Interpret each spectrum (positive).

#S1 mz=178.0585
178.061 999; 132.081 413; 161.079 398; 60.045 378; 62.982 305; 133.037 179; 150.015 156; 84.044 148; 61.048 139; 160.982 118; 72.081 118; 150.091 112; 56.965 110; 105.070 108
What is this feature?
Precursor loses CH3NO to 133.037. Fragments with one fitting formula: 84.044 C4H6NO+, 60.045 C2H6NO+. Often a marker: 84.044 (glutamate or glutamine fragment); isomers are possible. RT 0.4 min.

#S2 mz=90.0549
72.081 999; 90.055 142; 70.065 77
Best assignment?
The ion is C3H8NO2+. Much of the strong signal is not assigned to this ion. RT 0.4 min.

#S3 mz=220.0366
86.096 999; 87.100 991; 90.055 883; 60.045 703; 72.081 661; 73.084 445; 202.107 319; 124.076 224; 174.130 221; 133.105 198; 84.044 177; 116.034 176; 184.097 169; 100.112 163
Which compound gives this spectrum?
C9H11KNO3+; most likely C9H11NO3 as [M+K]+. No structure assigned. RT 0.4 min.

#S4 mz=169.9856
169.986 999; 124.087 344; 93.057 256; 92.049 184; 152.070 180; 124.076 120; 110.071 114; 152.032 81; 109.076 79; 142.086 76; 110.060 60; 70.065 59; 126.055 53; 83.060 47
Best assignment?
Not annotated. RT 0.4 min.

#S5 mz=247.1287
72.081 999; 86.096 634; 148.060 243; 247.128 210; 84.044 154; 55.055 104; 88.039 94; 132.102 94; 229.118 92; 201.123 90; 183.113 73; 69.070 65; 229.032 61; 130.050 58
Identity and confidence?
[M+H]+ of C10H18N2O5; probably Val-Glu, CC(C)C(N)C(=O)NC(CCC(=O)O)C(=O)O or a near isomer. RT 0.4 min.
Peak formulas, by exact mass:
- 55.055 = C4H7+ (loss of C6H12N2O5)
- 69.070 = C5H9+ (loss of C5H10N2O5)
- 72.081 = C4H10N+ (loss of C6H9NO5)
- 84.044 = C4H6NO+ (loss of C6H13NO4)
- 86.096 = C5H12N+ (loss of C5H7NO5)
- 88.039 = C3H6NO2+ (loss of C7H13NO3)
- 130.050 = C5H8NO3+ (loss of C5H11NO2)
- 132.102 = C6H14NO2+ (loss of C4H5NO3)
- 148.060 = C5H10NO4+ (loss of C5H9NO)
- 183.113 = C9H15N2O2+ (loss of CH2O2 + H2O)
- 201.123 = C9H17N2O3+ (loss of CH2O2)
- 229.118 = C10H17N2O4+ (loss of H2O)
- 247.128 = C10H19N2O5+ precursor
Structure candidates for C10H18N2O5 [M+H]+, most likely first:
- Val-Glu, CC(C)C(N)C(=O)NC(CCC(=O)O)C(=O)O, p=71%
- not listed, p=29%

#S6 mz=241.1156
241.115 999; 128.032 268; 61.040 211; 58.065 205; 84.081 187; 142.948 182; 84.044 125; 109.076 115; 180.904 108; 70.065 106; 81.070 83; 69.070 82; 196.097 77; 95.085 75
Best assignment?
C9H18N2NaO4+; most likely C9H18N2O4 as [M+Na]+. No structure assigned. RT 0.4 min.
Peak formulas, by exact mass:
- 58.065 = C3H8N+ (loss of C6H10NNaO4)
- 69.070 = C5H9+ (loss of C4H9N2NaO4)
- 70.065 = C4H8N+ (loss of C5H10NNaO4)
- 81.070 = C6H9+ (loss of C3H9N2NaO4)
- 84.044 = C4H6NO+ (loss of C5H12NNaO3)
- 84.081 = C5H10N+ (loss of C4H8NNaO4)
- 95.085 = C7H11+ (loss of C2H7N2NaO4)
- 109.076 = C6H9N2+ (loss of C3H9NaO4)
- 128.032 = C3H7NNaO3+ (loss of C6H11NO)
- 241.115 = C9H18N2NaO4+ precursor

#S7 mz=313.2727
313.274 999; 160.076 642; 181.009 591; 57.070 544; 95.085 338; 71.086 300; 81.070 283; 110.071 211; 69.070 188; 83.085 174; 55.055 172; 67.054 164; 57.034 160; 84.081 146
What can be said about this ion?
Fragments with one fitting formula: 110.071 C5H8N3+, 95.085 C7H11+, 84.081 C5H10N+, 83.085 C6H11+, 81.070 C6H9+, 71.086 C5H11+, 69.070 C5H9+, 67.054 C5H7+, 57.070 C4H9+, 57.034 C3H5O+, 55.055 C4H7+. Often a marker: 110.071 (histidine immonium), 84.081 (lysine or pipecolate immonium); isomers are possible. RT 0.4 min.

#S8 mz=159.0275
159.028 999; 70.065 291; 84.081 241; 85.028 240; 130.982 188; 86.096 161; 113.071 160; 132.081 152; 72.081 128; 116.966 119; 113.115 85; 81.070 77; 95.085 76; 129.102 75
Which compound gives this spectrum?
Ion formula probably C5H4N4NaO+. May be an in-source fragment. RT 0.5 min.

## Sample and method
Organism or sample type: Mus musculus
Mass spectrometer: Q Exactive
Time: 89 days
Material: stomach tissue
Health: uninfected
Method: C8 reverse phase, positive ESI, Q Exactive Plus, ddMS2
Stomach position: middle
Data set: Mice GIMap Stomach Positive
